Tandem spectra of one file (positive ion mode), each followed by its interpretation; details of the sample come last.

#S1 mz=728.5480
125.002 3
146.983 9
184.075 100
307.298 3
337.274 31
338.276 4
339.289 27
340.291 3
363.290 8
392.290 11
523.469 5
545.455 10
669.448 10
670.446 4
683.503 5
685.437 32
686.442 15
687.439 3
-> Best ion formula, uncertain: C41H77NO7P+. What was isolated is the M+2 isotope of that ion. It comes off at 13.1 min.

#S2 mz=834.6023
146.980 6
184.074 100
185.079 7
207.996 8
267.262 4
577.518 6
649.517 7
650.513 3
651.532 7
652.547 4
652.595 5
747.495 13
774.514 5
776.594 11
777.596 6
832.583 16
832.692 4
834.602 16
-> A weak lead: PC 40:6, C48H84NO8P, [M+H]+. (p = 0.65). It comes off at 13.3 min.
Peaks: 834.602: C48H85NO8P+ precursor; 776.594: C46H83NO6P+ (loss of C2H2O2); 747.495: C43H72O8P+ (loss of C5H13N); 651.532: C36H76O7P+; 577.518: C37H69O4+

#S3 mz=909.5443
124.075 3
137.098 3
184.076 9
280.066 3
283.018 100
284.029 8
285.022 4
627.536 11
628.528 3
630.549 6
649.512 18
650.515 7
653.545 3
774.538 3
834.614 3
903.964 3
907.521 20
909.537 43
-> Likely formula C47H83O13P ([M+Na]+, ion C47H83NaO13P+). (p = 0.76). It comes off at 13.2 min.
Peaks: 909.537: C47H83NaO13P+ precursor; 627.536: C41H71O4+; 283.018: C6H13NaO9P+

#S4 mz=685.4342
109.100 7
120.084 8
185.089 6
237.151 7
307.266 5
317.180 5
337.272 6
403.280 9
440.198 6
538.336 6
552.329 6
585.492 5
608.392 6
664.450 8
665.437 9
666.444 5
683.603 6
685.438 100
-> Best ion formula, uncertain: C42H63NaO4P+. A better scan would help confirm this. It comes off at 12.9 min.

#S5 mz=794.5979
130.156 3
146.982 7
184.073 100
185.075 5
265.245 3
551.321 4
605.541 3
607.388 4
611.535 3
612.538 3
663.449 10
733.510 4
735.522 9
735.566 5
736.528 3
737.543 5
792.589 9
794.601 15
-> Best ion formula, uncertain: C44H86NNaO7P+. A better scan would help confirm this. (p = 0.61). It comes off at 13.1 min.
Peaks: 794.601: C44H86NNaO7P+ precursor; 737.543: C41H79NaO7P+ (loss of C3H7N); 146.982: C2H5NaO4P+

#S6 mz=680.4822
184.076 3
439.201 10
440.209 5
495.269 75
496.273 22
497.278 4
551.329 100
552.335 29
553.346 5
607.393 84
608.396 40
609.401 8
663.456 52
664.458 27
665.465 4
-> [M+NH4]+ of C42H63O4P; best candidate, uncertain: Tris(2,4-di-tert-butylphenyl)phosphate, CC(C)(C)c1ccc(OP(=O)(Oc2ccc(C(C)(C)C)cc2C(C)(C)C)Oc2ccc(C(C)(C)C)cc2C(C)(C)C)c(C(C)(C)C)c1. Class: Organic phosphoric acids and derivatives. (p = 0.63). It comes off at 13.0 min.
Peaks: 663.456: C42H64O4P+ (loss of NH3); 607.393: C38H56O4P+ (loss of C4H11N); 553.346: C34H50O4P+; 551.329: C34H48O4P+; 495.269: C30H40O4P+
Chance of each structure for C42H63O4P [M+NH4]+: Tris(2,4-di-tert-butylphenyl)phosphate, CC(C)(C)c1ccc(OP(=O)(Oc2ccc(C(C)(C)C)cc2C(C)(C)C)Oc2ccc(C(C)(C)C)cc2C(C)(C)C)c(C(C)(C)C)c1: 0.63; other: 0.37

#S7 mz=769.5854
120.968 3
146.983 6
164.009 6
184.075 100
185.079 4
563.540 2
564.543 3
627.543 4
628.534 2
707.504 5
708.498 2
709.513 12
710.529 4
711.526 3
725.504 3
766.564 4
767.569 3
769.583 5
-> Best ion formula, uncertain: C43H82N2O7P+. This ion alone may not settle the call. It comes off at 13.1 min.

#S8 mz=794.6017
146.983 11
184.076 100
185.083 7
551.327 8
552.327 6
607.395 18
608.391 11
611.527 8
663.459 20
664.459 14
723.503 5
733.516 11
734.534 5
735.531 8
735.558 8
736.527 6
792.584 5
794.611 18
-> Likely formula C46H84NO7P ([M+H]+, ion C46H85NO7P+). (p = 0.75). It comes off at 13.0 min.
Peaks: 794.611: C46H85NO7P+ precursor; 736.527: C42H75NO7P+ (loss of C4H10); 735.531: C43H76O7P+ (loss of C3H9N); 146.983: C4H4O4P+

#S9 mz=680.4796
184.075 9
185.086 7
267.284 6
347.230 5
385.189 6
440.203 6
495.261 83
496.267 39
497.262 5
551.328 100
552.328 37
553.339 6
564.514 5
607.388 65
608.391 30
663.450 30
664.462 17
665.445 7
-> Best ion formula, uncertain: C42H67NO4P+. A better scan would help confirm this. It comes off at 13.0 min.

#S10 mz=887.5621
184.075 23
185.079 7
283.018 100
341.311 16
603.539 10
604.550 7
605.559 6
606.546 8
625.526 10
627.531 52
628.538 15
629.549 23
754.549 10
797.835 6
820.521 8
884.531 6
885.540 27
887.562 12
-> Best ion formula, uncertain: C45H85NaO13P+. A better scan would help confirm this. It comes off at 13.3 min.

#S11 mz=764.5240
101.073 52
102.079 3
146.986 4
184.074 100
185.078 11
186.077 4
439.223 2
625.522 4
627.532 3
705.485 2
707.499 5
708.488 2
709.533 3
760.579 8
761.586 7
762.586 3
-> Best ion formula, uncertain: C43H75NO8P+. It comes off at 13.0 min.
Peaks: 707.499: C41H72O7P+ (loss of C2H3NO); 625.522: C41H69O4+

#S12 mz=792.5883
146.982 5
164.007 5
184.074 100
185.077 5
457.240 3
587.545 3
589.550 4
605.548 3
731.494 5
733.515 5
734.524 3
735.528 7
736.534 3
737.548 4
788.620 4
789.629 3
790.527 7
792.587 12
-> Probably PC O-38:6, C46H82NO7P, as [M+H]+. (p = 0.75). It comes off at 12.9 min.
Peaks: 792.587: C46H83NO7P+ precursor; 737.548: C43H78O7P+ (loss of C3H5N); 733.515: C43H74O7P+ (loss of C3H9N)

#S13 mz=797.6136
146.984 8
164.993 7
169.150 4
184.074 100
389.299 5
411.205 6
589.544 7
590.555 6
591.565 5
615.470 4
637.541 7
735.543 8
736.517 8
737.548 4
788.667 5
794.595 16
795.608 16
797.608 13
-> Best ion formula, uncertain: C45H86N2O7P+. It comes off at 12.9 min.
Peaks: 737.548: C43H78O7P+ (loss of C2H8N2); 735.543: C42H76N2O6P+ (loss of C3H10O); 589.544: C34H74N2O3P+; 411.205: C20H32N2O5P+; 146.984: C4H4O4P+

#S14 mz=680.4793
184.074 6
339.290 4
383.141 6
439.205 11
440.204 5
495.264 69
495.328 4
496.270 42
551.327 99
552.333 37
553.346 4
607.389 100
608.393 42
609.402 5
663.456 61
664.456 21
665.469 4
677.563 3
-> [M+NH4]+ of C42H63O4P; best candidate, uncertain: Tris(2,4-di-tert-butylphenyl)phosphate, CC(C)(C)c1ccc(OP(=O)(Oc2ccc(C(C)(C)C)cc2C(C)(C)C)Oc2ccc(C(C)(C)C)cc2C(C)(C)C)c(C(C)(C)C)c1. Class: Organic phosphoric acids and derivatives. (p = 0.63). It comes off at 13.0 min.
Peaks: 663.456: C42H64O4P+ (loss of NH3); 607.389: C38H56O4P+ (loss of C4H11N); 551.327: C34H48O4P+; 439.205: C26H32O4P+; 383.141: C22H24O4P+
Chance of each structure for C42H63O4P [M+NH4]+: Tris(2,4-di-tert-butylphenyl)phosphate, CC(C)(C)c1ccc(OP(=O)(Oc2ccc(C(C)(C)C)cc2C(C)(C)C)Oc2ccc(C(C)(C)C)cc2C(C)(C)C)c(C(C)(C)C)c1: 0.63; other: 0.37

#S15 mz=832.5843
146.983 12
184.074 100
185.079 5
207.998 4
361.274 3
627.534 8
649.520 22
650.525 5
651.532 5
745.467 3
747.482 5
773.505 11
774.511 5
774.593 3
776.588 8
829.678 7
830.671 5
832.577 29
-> Best ion formula, uncertain: C46H84NNaO8P+. (p = 0.61). It comes off at 13.2 min.
Peaks: 832.577: C46H84NNaO8P+ precursor; 207.998: C3H8NNaO6P+; 146.983: C2H5NaO4P+

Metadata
Source: Homo sapiens
Acquired on: maXis
Extract: ethyl acetate and methanol
Method: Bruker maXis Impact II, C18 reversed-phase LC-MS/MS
Clinical group: cystic fibrosis
Material: sputum
Study: Longitudinal CF Sputum Samples
MassIVE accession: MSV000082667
